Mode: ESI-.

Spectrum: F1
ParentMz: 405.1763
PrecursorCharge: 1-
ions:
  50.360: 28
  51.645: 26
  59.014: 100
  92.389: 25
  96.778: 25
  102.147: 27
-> Best ion formula, uncertain: C18H29O10-. A better scan would help confirm this. The spectrum may be mixed. It comes off at 1073 s. Energy setting: 30.

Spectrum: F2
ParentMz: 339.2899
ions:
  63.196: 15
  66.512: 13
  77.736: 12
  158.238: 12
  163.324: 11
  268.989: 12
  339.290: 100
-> Best ion formula, uncertain: C21H39O3-. A better scan would help confirm this. The spectrum may be mixed. It comes off at 1071 s. Energy setting: 30.

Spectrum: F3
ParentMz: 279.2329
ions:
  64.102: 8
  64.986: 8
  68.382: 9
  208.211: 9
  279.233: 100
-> Best ion formula, uncertain: C18H31O2-. May be an in-source fragment. It comes off at 1069 s. Energy setting: 30.

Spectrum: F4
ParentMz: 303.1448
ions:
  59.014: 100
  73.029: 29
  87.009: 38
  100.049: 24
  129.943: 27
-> Best ion formula, uncertain: C14H23O7-. The spectrum may be mixed. It comes off at 1070 s. Energy setting: 30.
Assigned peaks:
  59.014 C2H3O2-
  73.029 C3H5O2-
  87.009 C3H3O3-

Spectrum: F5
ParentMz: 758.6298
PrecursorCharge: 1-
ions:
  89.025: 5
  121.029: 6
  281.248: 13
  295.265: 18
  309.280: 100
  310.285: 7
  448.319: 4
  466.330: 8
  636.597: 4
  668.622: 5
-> Formula candidates: C47H84NO6- 0.86. If C47H84NO6-: main product ions: 309.280 C20H37O2-, 295.265 C19H35O2-, 281.248 C18H33O2-, 121.029 C7H5O2-, 89.025 C3H5O3-. The spectrum may be mixed. It comes off at 1072 s. Energy setting: 30.

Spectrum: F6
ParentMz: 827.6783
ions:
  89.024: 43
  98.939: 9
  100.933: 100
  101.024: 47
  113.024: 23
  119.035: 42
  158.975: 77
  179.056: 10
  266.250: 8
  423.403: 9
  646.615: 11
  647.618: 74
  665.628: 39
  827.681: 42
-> Best ion formula, uncertain: C48H92NO9-. What was isolated is the M+1 isotope of that ion. It comes off at 1074 s. Energy setting: 30.

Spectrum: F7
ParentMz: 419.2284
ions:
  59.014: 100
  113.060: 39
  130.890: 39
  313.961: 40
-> The ion is C20H35O9-. A better scan would help confirm this. It comes off at 1070 s. Energy setting: 30.
Assigned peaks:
  59.014 C2H3O2-
  113.060 C6H9O2-

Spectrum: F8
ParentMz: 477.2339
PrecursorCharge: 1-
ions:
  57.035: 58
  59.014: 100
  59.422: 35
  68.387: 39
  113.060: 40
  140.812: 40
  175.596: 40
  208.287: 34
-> Best ion formula, uncertain: C22H37O11-. A better scan would help confirm this. It comes off at 1073 s. Energy setting: 30.
Assigned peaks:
  57.035 C3H5O-
  59.014 C2H3O2-
  113.060 C6H9O2-

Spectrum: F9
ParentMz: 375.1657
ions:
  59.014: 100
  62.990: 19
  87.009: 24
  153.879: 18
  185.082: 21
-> Best ion formula, uncertain: C17H27O9-. The spectrum may be mixed. It comes off at 1069 s. Energy setting: 30.
Assigned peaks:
  59.014 C2H3O2-
  87.009 C3H3O3-
  185.082 C9H13O4-

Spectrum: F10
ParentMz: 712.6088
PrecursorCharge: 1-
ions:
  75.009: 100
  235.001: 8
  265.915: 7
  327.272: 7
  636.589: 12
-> Best ion formula, uncertain: C42H82NO7-. This ion alone may not settle the call. It comes off at 1068 s. Energy setting: 30.
Assigned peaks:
  75.009 C2H3O3-

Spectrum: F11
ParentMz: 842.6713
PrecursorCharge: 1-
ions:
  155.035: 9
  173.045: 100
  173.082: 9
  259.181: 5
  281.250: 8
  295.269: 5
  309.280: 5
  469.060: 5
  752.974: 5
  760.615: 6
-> Unknown. It comes off at 1074 s. Energy setting: 30.

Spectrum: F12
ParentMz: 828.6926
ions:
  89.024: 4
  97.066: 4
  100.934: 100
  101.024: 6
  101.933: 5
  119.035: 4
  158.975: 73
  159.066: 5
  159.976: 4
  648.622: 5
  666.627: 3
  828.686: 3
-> Best ion formula, uncertain: C48H94NO9-. Some main peaks are unassigned, so the spectrum may be mixed. The spectrum may be mixed. It comes off at 1074 s. Energy setting: 30.

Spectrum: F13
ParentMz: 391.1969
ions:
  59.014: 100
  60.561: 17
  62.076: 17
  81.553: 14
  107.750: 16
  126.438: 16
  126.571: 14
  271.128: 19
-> Best ion formula, uncertain: C18H31O9-. Some main peaks are unassigned, so the spectrum may be mixed. The spectrum may be mixed. It comes off at 1071 s. Energy setting: 30.

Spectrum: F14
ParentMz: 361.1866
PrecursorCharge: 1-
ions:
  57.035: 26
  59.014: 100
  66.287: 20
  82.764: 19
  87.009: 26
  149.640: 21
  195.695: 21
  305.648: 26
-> The ion is C17H29O8-. The spectrum may be mixed. It comes off at 1073 s. Energy setting: 30.
Assigned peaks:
  57.035 C3H5O-
  59.014 C2H3O2-
  87.009 C3H3O3-

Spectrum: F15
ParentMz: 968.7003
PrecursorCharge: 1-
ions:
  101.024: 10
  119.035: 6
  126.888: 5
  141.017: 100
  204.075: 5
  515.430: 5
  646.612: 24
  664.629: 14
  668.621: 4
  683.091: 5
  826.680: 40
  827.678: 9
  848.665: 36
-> Not annotated. It comes off at 1074 s. Energy setting: 30.

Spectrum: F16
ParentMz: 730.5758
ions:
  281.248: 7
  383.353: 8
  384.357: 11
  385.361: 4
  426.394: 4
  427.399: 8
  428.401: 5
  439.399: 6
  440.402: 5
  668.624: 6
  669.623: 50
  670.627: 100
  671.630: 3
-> Best ion formula, uncertain: C41H81NO7P-. Some main peaks are unassigned, so the spectrum may be mixed. The spectrum may be mixed. It comes off at 1071 s. Energy setting: 30.

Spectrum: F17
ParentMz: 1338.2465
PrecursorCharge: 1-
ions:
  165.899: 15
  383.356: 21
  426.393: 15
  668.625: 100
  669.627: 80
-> Best ion formula, uncertain: C82H165N2O10-. A better scan would help confirm this. Some main peaks are unassigned, so the spectrum may be mixed. It comes off at 1074 s. Energy setting: 30.

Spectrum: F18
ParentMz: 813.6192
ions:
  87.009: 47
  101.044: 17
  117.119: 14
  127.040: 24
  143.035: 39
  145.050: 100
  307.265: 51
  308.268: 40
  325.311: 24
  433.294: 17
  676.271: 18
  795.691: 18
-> Best ion formula, uncertain: C46H87NO8P-. It comes off at 1073 s. Energy setting: 30.

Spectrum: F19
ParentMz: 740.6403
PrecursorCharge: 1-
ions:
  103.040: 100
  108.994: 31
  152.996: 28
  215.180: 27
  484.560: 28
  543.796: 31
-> Tentatively the lipid Cer 42:1;O4 (C42H83NO5, [M+CH3COO]-). It comes off at 1070 s. Energy setting: 30.
Assigned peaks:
  103.040 C4H7O3-
  215.180 C16H23-

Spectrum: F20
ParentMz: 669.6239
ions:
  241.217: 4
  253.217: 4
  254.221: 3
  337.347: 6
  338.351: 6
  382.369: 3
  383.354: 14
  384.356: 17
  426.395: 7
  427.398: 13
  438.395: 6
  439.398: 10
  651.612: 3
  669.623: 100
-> Best ion formula, uncertain: C41H82NO5-. What was isolated is the M+1 isotope of that ion. It comes off at 1071 s. Energy setting: 30.

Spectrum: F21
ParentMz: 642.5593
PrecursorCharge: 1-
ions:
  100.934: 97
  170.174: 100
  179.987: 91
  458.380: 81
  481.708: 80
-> The ion is C39H77ClNO3-. This ion alone may not settle the call. Some main peaks are unassigned, so the spectrum may be mixed. It comes off at 1071 s. Energy setting: 30.

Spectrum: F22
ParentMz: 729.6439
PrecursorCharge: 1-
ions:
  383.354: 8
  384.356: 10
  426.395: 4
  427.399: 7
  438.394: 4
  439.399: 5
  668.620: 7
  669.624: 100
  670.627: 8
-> Best ion formula, uncertain: C43H86NO7-. What was isolated is the M+1 isotope of that ion. It comes off at 1071 s. Energy setting: 30.

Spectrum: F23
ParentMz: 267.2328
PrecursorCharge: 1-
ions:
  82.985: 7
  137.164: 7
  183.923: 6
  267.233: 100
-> Best ion formula, uncertain: C17H31O2-. A better scan would help confirm this. It comes off at 1074 s. Energy setting: 30.

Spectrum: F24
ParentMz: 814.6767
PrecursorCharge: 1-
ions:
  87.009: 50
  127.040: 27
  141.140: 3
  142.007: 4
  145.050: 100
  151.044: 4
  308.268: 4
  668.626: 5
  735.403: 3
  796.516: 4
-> No confident match or formula. It comes off at 1073 s. Energy setting: 30.

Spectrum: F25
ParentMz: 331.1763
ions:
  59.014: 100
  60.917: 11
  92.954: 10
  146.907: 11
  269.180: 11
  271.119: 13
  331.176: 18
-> The ion is C16H27O7-. A better scan would help confirm this. The spectrum may be mixed. It comes off at 1072 s. Energy setting: 30.
Assigned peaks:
  59.014 C2H3O2-
  271.119 C13H19O6-
  331.176 C16H27O7- precursor

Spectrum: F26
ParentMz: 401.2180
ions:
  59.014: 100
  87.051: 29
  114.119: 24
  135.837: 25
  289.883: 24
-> Best ion formula, uncertain: C20H33O8-. Some main peaks are unassigned, so the spectrum may be mixed. The spectrum may be mixed. It comes off at 1072 s. Energy setting: 30.

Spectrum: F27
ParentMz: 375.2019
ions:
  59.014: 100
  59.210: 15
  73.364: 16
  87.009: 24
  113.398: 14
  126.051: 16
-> The ion is C18H31O8-. The spectrum may be mixed. It comes off at 1069 s. Energy setting: 30.
Assigned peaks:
  59.014 C2H3O2-
  87.009 C3H3O3-

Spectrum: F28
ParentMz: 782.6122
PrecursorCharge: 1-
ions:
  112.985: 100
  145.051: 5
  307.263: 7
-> Likely the lipid Cer 41:0;O4 (C41H83NO5, [M+CF3COO]-). This ion alone may not settle the call. It comes off at 1072 s. Energy setting: 30.
Assigned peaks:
  112.985 C2F3O2-
  145.051 C6H9O4-
  307.263 C20H35O2-

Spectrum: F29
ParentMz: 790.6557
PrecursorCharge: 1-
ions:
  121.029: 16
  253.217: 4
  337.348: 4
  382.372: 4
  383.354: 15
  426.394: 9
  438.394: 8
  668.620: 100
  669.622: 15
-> Best ion formula, uncertain: C48H88NO7-. It comes off at 1072 s. Energy setting: 30.
Assigned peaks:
  121.029 C7H5O2-
  337.348 C23H45O-
  383.354 C24H47O3-
  426.394 C26H52NO3-
  438.394 C27H52NO3-
  668.620 C41H82NO5-

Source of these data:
Mass spectrometer: Thermo Orbitrap ID-X Tribrid
Run type: pooled QC
Method: negative mode lipidomics, C18
This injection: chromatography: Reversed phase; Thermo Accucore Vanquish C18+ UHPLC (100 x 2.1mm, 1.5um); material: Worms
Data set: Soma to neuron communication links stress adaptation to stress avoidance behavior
